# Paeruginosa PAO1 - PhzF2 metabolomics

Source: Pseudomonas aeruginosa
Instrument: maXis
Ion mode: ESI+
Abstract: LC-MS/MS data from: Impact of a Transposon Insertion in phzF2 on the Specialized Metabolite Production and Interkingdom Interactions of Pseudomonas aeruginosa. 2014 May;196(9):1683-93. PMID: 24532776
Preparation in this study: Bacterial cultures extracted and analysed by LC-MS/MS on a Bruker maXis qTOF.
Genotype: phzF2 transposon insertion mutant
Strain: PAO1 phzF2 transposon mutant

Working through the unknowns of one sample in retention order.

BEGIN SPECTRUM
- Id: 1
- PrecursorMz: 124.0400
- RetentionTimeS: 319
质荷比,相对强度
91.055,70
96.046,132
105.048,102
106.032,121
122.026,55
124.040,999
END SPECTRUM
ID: Likely formula C6H5NO2 ([M+H]+, ion C6H6NO2+).

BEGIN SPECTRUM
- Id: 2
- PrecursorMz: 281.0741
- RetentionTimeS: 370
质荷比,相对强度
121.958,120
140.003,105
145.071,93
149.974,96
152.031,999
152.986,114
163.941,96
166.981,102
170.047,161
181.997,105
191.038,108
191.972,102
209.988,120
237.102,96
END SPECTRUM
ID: Ion formula probably C10H14N2NaO6+. This ion alone may not settle the call. Confidence 0.75.
Peak formulas, by exact mass: m/z 152.031 C5H7NNaO3+

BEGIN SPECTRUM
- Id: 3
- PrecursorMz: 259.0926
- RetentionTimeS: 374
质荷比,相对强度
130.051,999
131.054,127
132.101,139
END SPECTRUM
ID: Ion formula probably C10H15N2O6+. This scan alone may not settle the call. Confidence 0.75.
Peak formulas, by exact mass: m/z 130.051 C5H8NO3+

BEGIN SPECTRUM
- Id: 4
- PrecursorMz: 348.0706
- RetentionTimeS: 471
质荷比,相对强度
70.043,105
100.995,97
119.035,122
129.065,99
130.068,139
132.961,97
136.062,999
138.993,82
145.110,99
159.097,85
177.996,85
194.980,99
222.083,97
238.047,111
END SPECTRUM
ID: Ion formula probably C10H15N5O7P+. Confidence 0.66.
Peak formulas, by exact mass: m/z 129.065 C5H9N2O2+; m/z 194.980 C3H4N2O6P+

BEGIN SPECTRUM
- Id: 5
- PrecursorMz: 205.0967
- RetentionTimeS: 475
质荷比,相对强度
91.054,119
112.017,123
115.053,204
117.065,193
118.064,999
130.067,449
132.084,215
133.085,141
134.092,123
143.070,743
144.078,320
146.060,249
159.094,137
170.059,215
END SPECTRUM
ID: Losses from the precursor: H2O + NH3 to 170.059.

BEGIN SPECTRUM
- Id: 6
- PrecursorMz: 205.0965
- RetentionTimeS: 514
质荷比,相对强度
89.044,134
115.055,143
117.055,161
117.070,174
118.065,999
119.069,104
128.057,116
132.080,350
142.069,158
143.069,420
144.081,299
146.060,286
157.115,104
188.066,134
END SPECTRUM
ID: No confident match or formula.

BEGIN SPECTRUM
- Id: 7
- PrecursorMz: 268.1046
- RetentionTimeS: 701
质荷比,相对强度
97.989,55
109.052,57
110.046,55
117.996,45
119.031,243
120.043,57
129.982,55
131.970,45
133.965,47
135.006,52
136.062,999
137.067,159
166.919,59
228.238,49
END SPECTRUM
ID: Tentatively Adenosine, Nc1ncnc2c1ncn2C1OC(CO)C(O)C1O (C10H13N5O4, [M+H]+). Confidence 0.58.
Peak formulas, by exact mass: m/z 97.989 C3NO3+; m/z 136.062 C5H6N5+
Ranked candidates for C10H13N5O4 [M+H]+: Adenosine, Nc1ncnc2c1ncn2C1OC(CO)C(O)C1O (0.58); not listed (0.42)

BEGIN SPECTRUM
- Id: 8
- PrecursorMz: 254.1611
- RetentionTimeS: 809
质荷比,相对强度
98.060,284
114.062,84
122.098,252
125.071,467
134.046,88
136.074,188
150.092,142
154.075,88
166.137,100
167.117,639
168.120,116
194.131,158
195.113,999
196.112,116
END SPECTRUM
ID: Ion formula probably C11H20N5O2+. This scan alone may not settle the call. Confidence 0.55.
Peak formulas, by exact mass: m/z 98.060 C5H8NO+; m/z 125.071 C6H9N2O+; m/z 134.046 C5H4N5+; m/z 150.092 C9H12NO+; m/z 194.131 C10H16N3O+ loss of CH4N2O; m/z 195.113 C10H15N2O2+ loss of CH5N3
Ranked candidates for C11H19N5O2 [M+H]+: Verpacamide A, NC(N)=NCCCC1NC(=O)C2CCCN2C1=O (0.21); not listed (0.79)

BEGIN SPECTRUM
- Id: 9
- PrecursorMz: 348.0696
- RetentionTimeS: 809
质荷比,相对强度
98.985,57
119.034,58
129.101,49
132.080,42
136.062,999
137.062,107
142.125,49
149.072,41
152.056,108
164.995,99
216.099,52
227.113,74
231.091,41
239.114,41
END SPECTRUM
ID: Likely formula C10H14N5O7P ([M+H]+, ion C10H15N5O7P+). This scan alone may not settle the call. Confidence 0.74.
Peak formulas, by exact mass: m/z 227.113 C9H15N4O3+
Ranked candidates for C10H14N5O7P [M+H]+: 2'-Adenylic acid, Nc1ncnc2c1ncn2C1OC(CO)C(O)C1OP(=O)(O)O (0.08); 3'-AMP, Nc1ncnc2c1ncn2C1OC(CO)C(OP(=O)(O)O)C1O (0.03); 7-(5-O-phosphono-ribofuranosyl)-7H-purin-2-amine, N=c1nc2ncn(C3OC(COP(=O)(O)O)C(O)C3O)c2c[nH]1 (0.03); not listed (0.86)

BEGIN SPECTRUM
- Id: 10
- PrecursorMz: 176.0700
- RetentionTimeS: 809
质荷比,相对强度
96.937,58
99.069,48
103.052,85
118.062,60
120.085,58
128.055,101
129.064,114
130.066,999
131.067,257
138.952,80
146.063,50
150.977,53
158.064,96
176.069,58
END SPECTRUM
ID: Likely formula C10H9NO2 ([M+H]+, ion C10H10NO2+). This scan alone may not settle the call. Confidence 0.77.
Peak formulas, by exact mass: m/z 130.066 C9H8N+ loss of CH2O2; m/z 176.069 C10H10NO2+ (precursor)

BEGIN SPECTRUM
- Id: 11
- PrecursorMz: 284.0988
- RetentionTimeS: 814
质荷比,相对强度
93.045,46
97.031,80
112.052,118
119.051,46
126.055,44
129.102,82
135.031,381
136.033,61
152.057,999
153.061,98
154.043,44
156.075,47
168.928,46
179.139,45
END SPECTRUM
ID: Likely formula C10H13N5O5 ([M+H]+, ion C10H14N5O5+). Class: Purine nucleosides. Confidence 0.84.
Peak formulas, by exact mass: m/z 93.045 C5H5N2+; m/z 126.055 C6H8NO2+; m/z 135.031 C5H3N4O+; m/z 152.057 C5H6N5O+; m/z 156.075 C6H10N3O2+
Ranked candidates for C10H13N5O5 [M+H]+: Guanosine, Nc1nc2c(ncn2C2OC(CO)C(O)C2O)c(=O)[nH]1 (0.10); not listed (0.90)

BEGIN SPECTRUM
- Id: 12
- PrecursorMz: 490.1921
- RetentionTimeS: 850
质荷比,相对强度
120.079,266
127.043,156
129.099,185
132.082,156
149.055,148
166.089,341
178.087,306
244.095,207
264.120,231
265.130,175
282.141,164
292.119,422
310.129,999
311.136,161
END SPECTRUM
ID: Ion formula probably C21H32NO12+. Confidence 0.79.
Peak formulas, by exact mass: m/z 132.082 C9H10N+; m/z 178.087 C10H12NO2+; m/z 265.130 C11H21O7+; m/z 292.119 C15H18NO5+; m/z 310.129 C15H20NO6+

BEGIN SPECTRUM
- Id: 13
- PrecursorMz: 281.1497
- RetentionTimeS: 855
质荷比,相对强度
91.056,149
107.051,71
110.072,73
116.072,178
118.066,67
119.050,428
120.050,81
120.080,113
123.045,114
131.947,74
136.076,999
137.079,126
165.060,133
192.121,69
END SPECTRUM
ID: Ion formula probably C14H21N2O4+. Class: Carboxylic acids and derivatives. Confidence 0.52.
Peak formulas, by exact mass: m/z 91.056 C7H7+; m/z 107.051 C7H7O+; m/z 118.066 C8H8N+; m/z 119.050 C8H7O+; m/z 120.080 C8H10N+; m/z 123.045 C7H7O2+; m/z 136.076 C8H10NO+

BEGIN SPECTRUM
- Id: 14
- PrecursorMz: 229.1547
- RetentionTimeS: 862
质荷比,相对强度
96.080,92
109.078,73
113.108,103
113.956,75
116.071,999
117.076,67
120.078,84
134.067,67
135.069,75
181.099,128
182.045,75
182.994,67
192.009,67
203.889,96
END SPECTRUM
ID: Ranked ion formulas (unconfirmed): C11H21N2O3+ (score 0.14, explains 49%).

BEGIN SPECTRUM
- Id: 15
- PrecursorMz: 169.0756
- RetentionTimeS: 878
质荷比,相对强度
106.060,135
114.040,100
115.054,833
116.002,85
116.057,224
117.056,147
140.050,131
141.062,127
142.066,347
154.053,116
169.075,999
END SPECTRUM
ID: Likely 5-Carboline, c1ccc2c(c1)[nH]c1ccncc12 or a close isomer (C11H8N2, [M+H]+). Class: Indoles and derivatives. Confidence 0.72.
Peak formulas, by exact mass: m/z 115.054 C9H7+ loss of C2H2N2; m/z 140.050 C10H6N+ loss of CH3N; m/z 142.066 C10H8N+ loss of HCN; m/z 169.075 C11H9N2+ (precursor)
Ranked candidates for C11H8N2 [M+H]+: Norharman, c1ccc2c(c1)[nH]c1cnccc12 (0.30); 5-Carboline, c1ccc2c(c1)[nH]c1ccncc12 (0.05); not listed (0.65)

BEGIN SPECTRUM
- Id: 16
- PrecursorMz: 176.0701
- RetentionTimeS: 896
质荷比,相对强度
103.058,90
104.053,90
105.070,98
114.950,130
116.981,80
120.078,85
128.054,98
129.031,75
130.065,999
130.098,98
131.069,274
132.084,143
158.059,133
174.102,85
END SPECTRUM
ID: Ion formula probably C10H10NO2+. Confidence 0.58.
Peak formulas, by exact mass: m/z 105.070 C8H9+ loss of C2HNO2; m/z 130.065 C9H8N+ loss of CH2O2; m/z 158.059 C10H8NO+ loss of H2O

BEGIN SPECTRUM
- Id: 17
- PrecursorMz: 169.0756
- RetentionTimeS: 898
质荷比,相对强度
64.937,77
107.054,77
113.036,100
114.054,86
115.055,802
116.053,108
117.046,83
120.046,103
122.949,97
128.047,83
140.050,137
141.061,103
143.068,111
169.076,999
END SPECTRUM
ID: Ranked ion formulas (unconfirmed): C11H9N2+ (score 0.17, explains 26%).

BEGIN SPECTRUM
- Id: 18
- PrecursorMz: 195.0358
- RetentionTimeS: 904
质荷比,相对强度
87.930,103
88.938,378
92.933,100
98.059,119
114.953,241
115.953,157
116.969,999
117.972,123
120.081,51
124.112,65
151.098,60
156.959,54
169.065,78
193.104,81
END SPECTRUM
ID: Likely inorganic or metal-containing ion. Confidence 0.80.

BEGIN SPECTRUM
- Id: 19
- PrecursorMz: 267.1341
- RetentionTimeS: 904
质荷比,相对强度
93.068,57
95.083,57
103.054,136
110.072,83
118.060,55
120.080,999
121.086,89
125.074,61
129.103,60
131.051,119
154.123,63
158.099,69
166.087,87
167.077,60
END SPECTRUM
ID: Ranked ion formulas (unconfirmed): C13H19N2O4+ (score 0.10, explains 58%).

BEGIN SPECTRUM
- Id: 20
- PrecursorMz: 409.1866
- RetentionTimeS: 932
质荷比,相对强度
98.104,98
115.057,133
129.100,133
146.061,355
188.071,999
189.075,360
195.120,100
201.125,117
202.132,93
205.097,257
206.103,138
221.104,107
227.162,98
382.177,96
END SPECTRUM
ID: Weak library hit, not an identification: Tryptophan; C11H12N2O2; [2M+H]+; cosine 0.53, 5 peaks. Losses from the precursor: C8H13NO5 to 206.103.

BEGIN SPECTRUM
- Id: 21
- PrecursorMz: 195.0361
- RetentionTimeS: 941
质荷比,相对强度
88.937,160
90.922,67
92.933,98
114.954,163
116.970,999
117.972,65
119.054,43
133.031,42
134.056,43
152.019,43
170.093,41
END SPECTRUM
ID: Likely inorganic or metal-containing ion. This scan alone may not settle the call. Confidence 0.77.

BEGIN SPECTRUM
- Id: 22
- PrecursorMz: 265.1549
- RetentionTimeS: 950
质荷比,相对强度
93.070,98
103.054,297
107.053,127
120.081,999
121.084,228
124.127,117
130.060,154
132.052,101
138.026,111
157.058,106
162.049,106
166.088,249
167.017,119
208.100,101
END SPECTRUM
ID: Likely formula C14H20N2O3 ([M+H]+, ion C14H21N2O3+). Class: Carboxylic acids and derivatives. Confidence 0.79.
Peak formulas, by exact mass: m/z 93.070 C7H9+; m/z 103.054 C8H7+; m/z 120.081 C8H10N+; m/z 166.088 C9H12NO2+ loss of C5H9NO

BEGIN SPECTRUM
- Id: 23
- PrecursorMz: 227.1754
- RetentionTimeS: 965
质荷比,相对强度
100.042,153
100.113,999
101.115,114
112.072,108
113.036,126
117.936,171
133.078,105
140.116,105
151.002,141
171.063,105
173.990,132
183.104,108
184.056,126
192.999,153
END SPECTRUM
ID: Ranked ion formulas (unconfirmed): C12H23N2O2+ (score 0.34, explains 22%).

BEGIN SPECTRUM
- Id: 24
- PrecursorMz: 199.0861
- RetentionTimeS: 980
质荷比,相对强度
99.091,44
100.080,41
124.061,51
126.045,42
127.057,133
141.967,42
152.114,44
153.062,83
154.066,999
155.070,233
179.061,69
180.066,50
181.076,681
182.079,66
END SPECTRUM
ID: Ion formula probably C12H11N2O+. This scan alone may not settle the call. Confidence 0.53.
Peak formulas, by exact mass: m/z 154.066 C11H8N+ loss of CH3NO; m/z 181.076 C12H9N2+ loss of H2O

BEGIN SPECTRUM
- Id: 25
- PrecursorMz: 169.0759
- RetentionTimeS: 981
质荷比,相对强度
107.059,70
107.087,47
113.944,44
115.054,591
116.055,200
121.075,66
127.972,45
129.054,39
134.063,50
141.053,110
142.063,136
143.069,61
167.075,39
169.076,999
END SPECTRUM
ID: The ion is C11H9N2+. This scan alone may not settle the call.

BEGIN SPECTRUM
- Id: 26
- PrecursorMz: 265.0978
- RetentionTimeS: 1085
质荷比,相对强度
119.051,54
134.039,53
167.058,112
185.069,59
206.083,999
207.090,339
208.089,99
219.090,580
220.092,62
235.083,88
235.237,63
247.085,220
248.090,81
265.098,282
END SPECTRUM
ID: Likely Perlolyrine, OCc1ccc(-c2nccc3c2[nH]c2ccccc23)o1 (C16H12N2O2, [M+H]+). Confidence 0.70.
Peak formulas, by exact mass: m/z 207.090 C14H11N2+ loss of C2H2O2; m/z 219.090 C15H11N2+ loss of CH2O2; m/z 247.085 C16H11N2O+ loss of H2O; m/z 265.098 C16H13N2O2+ (precursor)
Ranked candidates for C16H12N2O2 [M+H]+: Perlolyrine, OCc1ccc(-c2nccc3c2[nH]c2ccccc23)o1 (0.70); not listed (0.30)

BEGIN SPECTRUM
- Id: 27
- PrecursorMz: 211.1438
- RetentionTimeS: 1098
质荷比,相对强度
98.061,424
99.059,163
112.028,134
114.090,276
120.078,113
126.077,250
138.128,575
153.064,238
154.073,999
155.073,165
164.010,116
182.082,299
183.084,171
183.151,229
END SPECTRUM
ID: Tentatively Cyclo(proline-leucine), CC(C)CC1NC(=O)C2CCCN2C1=O or a related isomer (C11H18N2O2, [M+H]+). Confidence 0.58.
Peak formulas, by exact mass: m/z 98.061 C5H8NO+; m/z 114.090 C6H12NO+ loss of C5H7NO; m/z 138.128 C9H16N+ loss of C2H3NO2; m/z 153.064 C7H9N2O2+ loss of C4H10
Ranked candidates for C11H18N2O2 [M+H]+: Cyclo(proline-leucine), CC(C)CC1NC(=O)C2CCCN2C1=O (0.58); not listed (0.42)

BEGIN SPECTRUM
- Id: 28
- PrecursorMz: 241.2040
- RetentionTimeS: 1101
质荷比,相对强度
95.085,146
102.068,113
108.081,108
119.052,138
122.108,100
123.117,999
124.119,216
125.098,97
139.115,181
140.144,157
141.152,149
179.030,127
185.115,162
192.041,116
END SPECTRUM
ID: Unassigned.

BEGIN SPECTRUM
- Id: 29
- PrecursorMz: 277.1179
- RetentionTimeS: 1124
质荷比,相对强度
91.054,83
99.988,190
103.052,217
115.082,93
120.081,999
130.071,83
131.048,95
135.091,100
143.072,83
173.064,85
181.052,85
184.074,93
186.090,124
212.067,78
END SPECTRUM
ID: Ion formula probably C14H17N2O4+. This scan alone may not settle the call. Confidence 0.55.
Peak formulas, by exact mass: m/z 91.054 C7H7+; m/z 103.052 C3H7N2O2+; m/z 120.081 C8H10N+; m/z 131.048 C9H7O+; m/z 135.091 C8H11N2+; m/z 186.090 C12H12NO+ loss of C2H5NO3
